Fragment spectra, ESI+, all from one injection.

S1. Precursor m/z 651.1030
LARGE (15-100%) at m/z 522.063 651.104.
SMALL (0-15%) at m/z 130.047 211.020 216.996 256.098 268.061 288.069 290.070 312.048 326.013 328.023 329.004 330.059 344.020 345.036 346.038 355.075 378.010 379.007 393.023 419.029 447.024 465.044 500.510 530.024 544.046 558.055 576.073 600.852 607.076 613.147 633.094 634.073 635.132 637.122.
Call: Neutral losses: H2O to 633.094, C5H7NO3 to 522.063. Candidate ion formulas, none certain: C22H27ClF3N2O15+ (89% of fragment height); C25H23N4O17+ (89% of fragment height). Top candidate: [M+H]+ of C22H26ClF3N2O15. If C22H27ClF3N2O15+: assigned ions: 634.073 C22H24ClF3NO15+, 633.094 C22H25ClF3N2O14+, 576.073 C20H22ClF3NO13+, 290.070 C7H16NO11+, 130.047 C3H7F3NO+. Observed at 2.9 min.

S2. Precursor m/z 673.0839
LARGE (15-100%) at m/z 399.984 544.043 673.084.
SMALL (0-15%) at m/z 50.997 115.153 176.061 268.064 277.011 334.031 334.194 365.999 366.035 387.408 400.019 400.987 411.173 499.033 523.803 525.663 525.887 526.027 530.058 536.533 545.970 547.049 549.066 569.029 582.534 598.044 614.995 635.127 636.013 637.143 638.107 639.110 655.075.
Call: Neutral losses: H2O to 655.075, C5H7NO3 to 544.043. Observed at 2.9 min.

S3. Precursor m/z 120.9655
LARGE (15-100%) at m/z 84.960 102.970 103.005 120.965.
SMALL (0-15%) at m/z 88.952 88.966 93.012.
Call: Reads as inorganic or metal-containing ion. Confidence 0.80. Observed at 3.0 min.

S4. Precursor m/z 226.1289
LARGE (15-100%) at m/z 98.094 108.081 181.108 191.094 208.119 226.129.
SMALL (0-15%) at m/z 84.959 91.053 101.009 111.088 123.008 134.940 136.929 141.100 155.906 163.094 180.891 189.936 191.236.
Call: Ion formula probably C9H16N5O2+. This spectrum alone may not be enough to confirm it. Confidence 0.84. Observed at 3.2 min.
Peaks:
- 108.081: C7H10N+ (loss of C2H6N4O2)
- 181.108: C8H13N4O+ (loss of CH3NO)
- 208.119: C9H14N5O+ (loss of H2O)
- 226.129: precursor

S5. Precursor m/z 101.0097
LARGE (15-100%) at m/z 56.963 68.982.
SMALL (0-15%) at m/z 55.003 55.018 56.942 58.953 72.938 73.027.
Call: Reads as inorganic or metal-containing ion. Confidence 0.80. Observed at 2.9 min.

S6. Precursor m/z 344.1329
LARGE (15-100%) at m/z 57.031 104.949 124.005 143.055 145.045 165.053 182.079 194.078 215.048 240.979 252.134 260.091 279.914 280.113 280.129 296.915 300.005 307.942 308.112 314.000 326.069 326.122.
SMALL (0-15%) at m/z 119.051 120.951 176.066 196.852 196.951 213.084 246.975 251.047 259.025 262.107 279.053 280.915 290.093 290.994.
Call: Ion formula probably C15H22NO8+. Observed at 2.9 min.

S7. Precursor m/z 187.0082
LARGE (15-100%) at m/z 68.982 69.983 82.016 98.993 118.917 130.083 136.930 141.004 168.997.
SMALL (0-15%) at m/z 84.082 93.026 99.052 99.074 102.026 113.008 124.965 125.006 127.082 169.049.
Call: Neutral losses: H2O to 168.997, C2H2O3 to 113.008. Observed at 2.8 min.

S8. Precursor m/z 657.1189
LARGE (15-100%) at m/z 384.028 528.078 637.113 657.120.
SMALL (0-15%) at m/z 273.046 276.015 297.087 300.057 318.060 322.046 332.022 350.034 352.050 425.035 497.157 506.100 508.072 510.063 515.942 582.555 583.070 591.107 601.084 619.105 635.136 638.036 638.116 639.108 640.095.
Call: Neutral losses: H2O to 639.108, HF to 637.113, C5H7NO3 to 528.078. Observed at 2.9 min.

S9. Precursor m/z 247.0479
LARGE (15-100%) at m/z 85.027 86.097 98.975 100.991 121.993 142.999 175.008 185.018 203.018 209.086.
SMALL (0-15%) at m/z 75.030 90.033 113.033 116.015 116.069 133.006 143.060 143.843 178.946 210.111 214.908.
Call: Neutral losses: C6H10O4 to 100.991. Observed at 2.9 min.

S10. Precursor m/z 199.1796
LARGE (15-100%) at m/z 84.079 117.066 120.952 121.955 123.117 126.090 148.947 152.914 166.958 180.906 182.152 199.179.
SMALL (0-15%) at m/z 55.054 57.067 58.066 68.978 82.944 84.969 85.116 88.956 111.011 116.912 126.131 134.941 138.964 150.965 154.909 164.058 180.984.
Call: Ion formula probably C11H23N2O+. This spectrum alone may not be enough to confirm it. Some main peaks are unassigned, so the spectrum may be mixed. Observed at 3.3 min.

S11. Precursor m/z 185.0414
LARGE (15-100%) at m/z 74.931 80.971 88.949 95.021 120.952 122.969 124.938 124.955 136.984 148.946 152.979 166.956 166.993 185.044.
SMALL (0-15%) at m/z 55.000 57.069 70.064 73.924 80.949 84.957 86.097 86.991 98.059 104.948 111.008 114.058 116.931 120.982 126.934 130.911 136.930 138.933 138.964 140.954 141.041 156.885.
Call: No annotation. Observed at 3.2 min.

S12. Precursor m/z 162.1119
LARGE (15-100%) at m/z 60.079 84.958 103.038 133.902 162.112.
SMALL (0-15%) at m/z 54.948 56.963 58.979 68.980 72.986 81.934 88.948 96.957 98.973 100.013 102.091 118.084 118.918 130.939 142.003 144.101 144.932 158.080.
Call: Ion formula C7H16NO3+; adduct and structure open. Observed at 3.2 min.

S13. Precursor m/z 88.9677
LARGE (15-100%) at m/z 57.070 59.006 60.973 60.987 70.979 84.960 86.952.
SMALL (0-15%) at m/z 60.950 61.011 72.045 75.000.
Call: Reads as inorganic or metal-containing ion. Confidence 0.80. Observed at 3.4 min.

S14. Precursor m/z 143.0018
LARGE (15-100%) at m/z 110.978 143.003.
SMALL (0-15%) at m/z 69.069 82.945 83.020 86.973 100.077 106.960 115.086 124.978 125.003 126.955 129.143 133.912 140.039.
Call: Unassigned. Observed at 3.1 min.

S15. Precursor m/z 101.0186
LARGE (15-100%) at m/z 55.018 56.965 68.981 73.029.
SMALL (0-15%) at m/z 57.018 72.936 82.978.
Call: No annotation. Observed at 2.9 min.

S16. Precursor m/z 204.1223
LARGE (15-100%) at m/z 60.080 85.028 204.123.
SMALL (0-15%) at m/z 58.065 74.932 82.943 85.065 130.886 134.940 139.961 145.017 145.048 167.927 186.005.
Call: Ion formula C9H18NO4+; adduct and structure open. This scan alone may not settle the call. Confidence 0.98. Observed at 3.0 min.
Peaks:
- 60.080: C3H10N+ (loss of C6H8O4)
- 85.028: C4H5O2+ (loss of C5H13NO2)
- 204.123: precursor

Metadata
Sample origin: Mus musculus
Mass spectrometer: 6545 Q-TOF LC/MS
Run details: health: ARDS model; material: bronchoalveolar lavage fluid; treatment: sham (no EV treatment); latitude and longitude as deposited: 40.00 N, 83.02 W; extract: chloroform-methanol-water (1:3:1)
Title: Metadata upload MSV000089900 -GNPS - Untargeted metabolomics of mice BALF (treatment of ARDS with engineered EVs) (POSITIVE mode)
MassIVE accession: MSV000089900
